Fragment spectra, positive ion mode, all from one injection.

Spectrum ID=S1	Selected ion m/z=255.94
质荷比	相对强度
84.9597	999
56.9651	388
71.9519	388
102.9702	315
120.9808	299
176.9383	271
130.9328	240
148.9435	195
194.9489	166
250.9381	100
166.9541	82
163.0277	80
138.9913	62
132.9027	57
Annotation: Reads as inorganic or metal-containing ion. (p = 0.80). RT 34.6 min.

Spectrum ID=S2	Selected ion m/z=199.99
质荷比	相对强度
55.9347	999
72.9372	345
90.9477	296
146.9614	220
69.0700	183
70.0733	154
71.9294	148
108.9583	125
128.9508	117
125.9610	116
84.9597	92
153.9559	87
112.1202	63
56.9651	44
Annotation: Reads as inorganic or metal-containing ion. (p = 0.80). RT 34.6 min.

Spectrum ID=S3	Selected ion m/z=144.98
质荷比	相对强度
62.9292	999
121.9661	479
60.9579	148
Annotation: Reads as inorganic or metal-containing ion. (p = 0.80). RT 34.6 min.

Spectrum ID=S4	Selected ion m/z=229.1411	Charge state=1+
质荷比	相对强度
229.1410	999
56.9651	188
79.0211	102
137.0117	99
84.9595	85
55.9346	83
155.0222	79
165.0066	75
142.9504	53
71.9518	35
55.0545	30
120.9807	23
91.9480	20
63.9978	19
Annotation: No annotation. RT 34.6 min.

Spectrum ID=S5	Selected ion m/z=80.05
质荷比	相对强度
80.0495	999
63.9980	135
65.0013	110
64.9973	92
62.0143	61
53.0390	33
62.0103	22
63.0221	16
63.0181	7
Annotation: Small ions: 53.0390 C4H5+. RT 34.7 min.

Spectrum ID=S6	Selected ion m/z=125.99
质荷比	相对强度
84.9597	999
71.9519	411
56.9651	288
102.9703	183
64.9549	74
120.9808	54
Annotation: Reads as inorganic or metal-containing ion. (p = 0.80). RT 34.7 min.

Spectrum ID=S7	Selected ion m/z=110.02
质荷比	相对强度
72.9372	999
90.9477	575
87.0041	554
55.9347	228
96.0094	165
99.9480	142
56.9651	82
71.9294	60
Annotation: Reads as inorganic or metal-containing ion. (p = 0.80). RT 34.7 min.

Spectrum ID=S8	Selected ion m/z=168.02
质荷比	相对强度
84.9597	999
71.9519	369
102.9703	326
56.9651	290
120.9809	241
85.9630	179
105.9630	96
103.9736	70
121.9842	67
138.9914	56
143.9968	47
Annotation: Reads as inorganic or metal-containing ion. (p = 0.80). RT 34.7 min.

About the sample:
Mass spectrometer: Q Exactive
Study design: Reference metabolite standards were measured by pHILIC and HILIC LC-MS and MS/MS for metabolite identification. Standards were split into three mixtures to limit solubility, co-elution and isomer problems.
Sample: material: metabolite standard mixture 3 (sugars, organic acids, phosphates, nucleotides); method: MS/MS fragmentation, positive mode; run type: standard
Title: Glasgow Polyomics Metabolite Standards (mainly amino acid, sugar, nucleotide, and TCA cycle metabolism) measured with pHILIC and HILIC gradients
Tags: Metabolite Standards, Reference Compounds, Amino acids, Sugars, TCA cycle intermediates, pHILIC
